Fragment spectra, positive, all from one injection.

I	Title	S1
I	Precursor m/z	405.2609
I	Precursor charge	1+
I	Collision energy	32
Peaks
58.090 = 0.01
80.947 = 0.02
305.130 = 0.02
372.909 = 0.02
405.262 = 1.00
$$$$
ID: Best ion formula, uncertain: C22H38NaO5+. A better scan would help confirm this. RT = 15.0 min

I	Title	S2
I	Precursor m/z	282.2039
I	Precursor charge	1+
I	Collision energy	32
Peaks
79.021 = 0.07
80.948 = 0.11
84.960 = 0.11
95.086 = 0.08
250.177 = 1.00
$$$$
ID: Precursor loses CH4O to 250.177. RT = 14.9 min

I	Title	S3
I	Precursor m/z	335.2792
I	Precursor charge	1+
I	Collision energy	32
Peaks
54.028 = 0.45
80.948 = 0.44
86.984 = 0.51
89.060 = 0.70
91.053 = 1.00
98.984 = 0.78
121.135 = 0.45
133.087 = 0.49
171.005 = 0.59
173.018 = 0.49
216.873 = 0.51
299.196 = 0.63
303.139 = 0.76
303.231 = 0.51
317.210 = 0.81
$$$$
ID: The ion is C18H39O5+. A better scan would help confirm this. The spectrum may be mixed. RT = 14.9 min

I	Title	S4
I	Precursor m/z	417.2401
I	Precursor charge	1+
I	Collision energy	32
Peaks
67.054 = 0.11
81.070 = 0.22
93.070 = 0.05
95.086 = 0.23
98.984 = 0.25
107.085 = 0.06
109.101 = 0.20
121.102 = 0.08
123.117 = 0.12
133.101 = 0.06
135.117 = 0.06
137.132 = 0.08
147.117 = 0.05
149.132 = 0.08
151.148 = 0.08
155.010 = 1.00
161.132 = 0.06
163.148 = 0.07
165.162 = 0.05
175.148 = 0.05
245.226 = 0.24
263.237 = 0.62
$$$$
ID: Fragments: 263.237 C18H31O+, 245.226 C18H29+, 155.010 C3H8O5P+, 98.984 H4O4P+, 95.086 C7H11+, 81.070 C6H9+. Best ion formula, uncertain: C21H38O6P+. RT = 14.8 min.
Candidates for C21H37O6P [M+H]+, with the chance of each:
CPA(18:2(9Z,12Z)/0:0), CCCCCC=CCC=CCCCCCCCC(=O)OCC1COP(=O)(O)O1 (0.43)
not listed (0.57)

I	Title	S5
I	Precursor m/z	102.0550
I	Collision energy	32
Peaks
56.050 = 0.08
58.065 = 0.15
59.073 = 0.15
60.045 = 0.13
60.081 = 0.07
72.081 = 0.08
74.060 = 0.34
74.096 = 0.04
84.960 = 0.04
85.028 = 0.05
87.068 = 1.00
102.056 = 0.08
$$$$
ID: Precursor loses CO to 74.060. The ion is C4H8NO2+. Possibly formed in the source. The spectrum may be mixed. RT = 14.7 min

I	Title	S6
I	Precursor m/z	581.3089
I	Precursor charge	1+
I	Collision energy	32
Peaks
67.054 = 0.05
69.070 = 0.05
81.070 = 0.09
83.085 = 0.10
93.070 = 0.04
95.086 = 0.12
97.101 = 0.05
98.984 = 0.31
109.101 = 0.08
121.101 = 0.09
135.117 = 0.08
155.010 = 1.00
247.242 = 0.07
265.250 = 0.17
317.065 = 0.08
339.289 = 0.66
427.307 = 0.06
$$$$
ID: Main product ions: 339.289 C21H39O3+, 155.010 C3H8O5P+. A weak lead: LPI 18:1, C27H51O12P, [M+H-H2O]+. RT = 14.9 min

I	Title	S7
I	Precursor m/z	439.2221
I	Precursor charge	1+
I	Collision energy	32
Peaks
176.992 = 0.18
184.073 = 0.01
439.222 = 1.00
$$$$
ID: Best ion formula, uncertain: C21H37NaO6P+. RT = 14.8 min

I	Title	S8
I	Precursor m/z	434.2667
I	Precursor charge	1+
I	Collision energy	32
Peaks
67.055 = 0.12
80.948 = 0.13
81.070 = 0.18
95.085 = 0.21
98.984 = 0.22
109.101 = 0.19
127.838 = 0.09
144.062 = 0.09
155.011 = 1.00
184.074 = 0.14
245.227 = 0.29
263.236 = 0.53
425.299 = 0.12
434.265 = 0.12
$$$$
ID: Best ion formula, uncertain: C21H41NO6P+. Another ion of the same compound would help confirm this. RT = 14.8 min

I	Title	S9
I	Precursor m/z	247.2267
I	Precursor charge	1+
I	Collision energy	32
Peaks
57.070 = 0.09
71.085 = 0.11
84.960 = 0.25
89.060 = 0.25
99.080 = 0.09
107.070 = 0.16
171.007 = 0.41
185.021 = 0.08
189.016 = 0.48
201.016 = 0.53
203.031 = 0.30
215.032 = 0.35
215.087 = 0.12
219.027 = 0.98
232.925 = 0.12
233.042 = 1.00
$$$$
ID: Best ion formula, uncertain: C14H31O3+. The call may need more than this one scan. Some main peaks are unassigned, so the spectrum may be mixed. The spectrum may be mixed. RT = 14.8 min

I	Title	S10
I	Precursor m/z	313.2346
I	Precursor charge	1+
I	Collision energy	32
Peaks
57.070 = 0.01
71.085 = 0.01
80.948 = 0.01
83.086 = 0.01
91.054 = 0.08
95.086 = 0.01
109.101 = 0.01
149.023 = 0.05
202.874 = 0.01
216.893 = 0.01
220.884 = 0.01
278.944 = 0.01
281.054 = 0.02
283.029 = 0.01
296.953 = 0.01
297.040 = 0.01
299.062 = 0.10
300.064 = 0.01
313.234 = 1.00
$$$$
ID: Fragments with one fitting formula: 109.101 C8H13+, 95.086 C7H11+, 91.054 C7H7+, 83.086 C6H11+, 71.085 C5H11+, 57.070 C4H9+. The spectrum may be mixed. RT = 14.9 min

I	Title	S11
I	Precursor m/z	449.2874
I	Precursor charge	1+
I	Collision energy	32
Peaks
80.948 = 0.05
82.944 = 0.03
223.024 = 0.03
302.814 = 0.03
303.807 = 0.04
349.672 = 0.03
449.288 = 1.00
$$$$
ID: The ion is C24H42NaO6+. A better scan would help confirm this. RT = 15.0 min

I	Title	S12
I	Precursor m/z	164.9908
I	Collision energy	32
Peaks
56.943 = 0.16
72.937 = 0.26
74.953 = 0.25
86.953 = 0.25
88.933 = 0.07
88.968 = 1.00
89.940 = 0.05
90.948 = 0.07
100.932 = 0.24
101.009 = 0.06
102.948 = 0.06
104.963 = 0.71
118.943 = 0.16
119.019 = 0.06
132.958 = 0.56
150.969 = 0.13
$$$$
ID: Likely inorganic or metal-containing ion. The spectrum may be mixed. RT = 14.7 min

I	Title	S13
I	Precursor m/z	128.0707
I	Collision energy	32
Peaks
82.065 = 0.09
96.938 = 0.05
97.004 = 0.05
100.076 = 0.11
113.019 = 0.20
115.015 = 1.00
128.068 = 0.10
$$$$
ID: Precursor loses CO to 100.076. The ion is C6H10NO2+. A better scan would help confirm this. Some main peaks are unassigned, so the spectrum may be mixed. RT = 14.8 min

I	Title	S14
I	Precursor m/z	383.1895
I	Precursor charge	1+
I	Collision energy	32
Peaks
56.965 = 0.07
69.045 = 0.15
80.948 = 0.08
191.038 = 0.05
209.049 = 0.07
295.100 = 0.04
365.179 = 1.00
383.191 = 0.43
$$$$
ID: Precursor loses H2O to 365.179. Fragments with one fitting formula: 69.045 C3H5N2+. Candidate ion formulas, none certain: C21H27N4OS+ (69% of fragment height); C15H28N4NaO6+ (69% of fragment height). RT = 15.0 min

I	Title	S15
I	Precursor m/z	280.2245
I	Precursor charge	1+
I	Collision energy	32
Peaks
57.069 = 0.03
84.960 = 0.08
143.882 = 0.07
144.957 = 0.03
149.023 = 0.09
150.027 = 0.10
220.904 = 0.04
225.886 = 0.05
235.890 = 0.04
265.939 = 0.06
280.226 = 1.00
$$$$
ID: The ion is C15H31NNaO2+. Another ion of the same compound would help confirm this. RT = 14.9 min

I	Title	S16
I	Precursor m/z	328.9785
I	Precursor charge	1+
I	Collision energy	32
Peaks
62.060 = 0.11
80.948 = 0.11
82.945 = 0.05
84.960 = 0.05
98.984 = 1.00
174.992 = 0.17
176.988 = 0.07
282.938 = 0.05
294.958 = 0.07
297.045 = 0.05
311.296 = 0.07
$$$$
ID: Likely inorganic or metal-containing ion. RT = 14.9 min

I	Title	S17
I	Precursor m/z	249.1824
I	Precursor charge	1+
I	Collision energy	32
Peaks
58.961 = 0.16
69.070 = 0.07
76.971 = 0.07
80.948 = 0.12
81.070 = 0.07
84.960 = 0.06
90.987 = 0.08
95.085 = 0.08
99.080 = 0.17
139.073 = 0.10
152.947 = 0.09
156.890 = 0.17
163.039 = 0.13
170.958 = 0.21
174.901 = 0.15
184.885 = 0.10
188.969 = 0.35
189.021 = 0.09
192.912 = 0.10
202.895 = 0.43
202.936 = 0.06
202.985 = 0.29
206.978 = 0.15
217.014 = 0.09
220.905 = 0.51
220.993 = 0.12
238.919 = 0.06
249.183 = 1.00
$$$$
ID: Likely inorganic or metal-containing ion. The spectrum may be mixed. RT = 15.0 min

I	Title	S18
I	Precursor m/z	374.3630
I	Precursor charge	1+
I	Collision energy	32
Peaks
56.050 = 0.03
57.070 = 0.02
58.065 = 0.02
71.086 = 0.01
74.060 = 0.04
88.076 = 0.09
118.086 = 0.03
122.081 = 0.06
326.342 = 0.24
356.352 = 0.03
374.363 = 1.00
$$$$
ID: Precursor loses H2O to 356.352. Main product ions: 326.342 C21H44NO+, 122.081 C4H12NO3+, 118.086 C5H12NO2+, 88.076 C4H10NO+, 74.060 C3H8NO+, 56.050 C3H6N+. Tentatively N,N-bis(2-hydroxyethyl)octadecan-1-amine oxide, CCCCCCCCCCCCCCCCCC[N+]([O-])(CCO)CCO or a related isomer (C22H47NO3, [M+H]+). Likely class: Organonitrogen compounds. RT = 14.7 min.
Candidates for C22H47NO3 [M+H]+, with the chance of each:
N,N-bis(2-hydroxyethyl)octadecan-1-amine oxide, CCCCCCCCCCCCCCCCCC[N+]([O-])(CCO)CCO (0.60)
not listed (0.40)

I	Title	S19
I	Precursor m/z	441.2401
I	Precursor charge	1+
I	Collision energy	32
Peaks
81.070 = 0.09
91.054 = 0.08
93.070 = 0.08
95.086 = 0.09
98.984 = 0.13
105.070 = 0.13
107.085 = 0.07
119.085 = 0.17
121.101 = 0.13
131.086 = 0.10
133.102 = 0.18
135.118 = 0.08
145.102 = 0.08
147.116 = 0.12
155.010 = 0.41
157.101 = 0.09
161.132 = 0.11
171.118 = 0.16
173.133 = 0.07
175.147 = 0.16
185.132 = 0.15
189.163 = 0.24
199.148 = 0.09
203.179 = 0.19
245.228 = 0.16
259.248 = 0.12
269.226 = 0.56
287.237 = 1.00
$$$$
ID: Fragments with one fitting formula: 157.101 C12H13+, 147.116 C11H15+, 133.102 C10H13+, 131.086 C10H11+, 121.101 C9H13+, 119.085 C9H11+, 105.070 C8H9+, 81.070 C6H9+. RT = 14.8 min

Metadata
MS platform: Thermo Q Exactive HF-X Orbitrap
Run type: pooled QC
This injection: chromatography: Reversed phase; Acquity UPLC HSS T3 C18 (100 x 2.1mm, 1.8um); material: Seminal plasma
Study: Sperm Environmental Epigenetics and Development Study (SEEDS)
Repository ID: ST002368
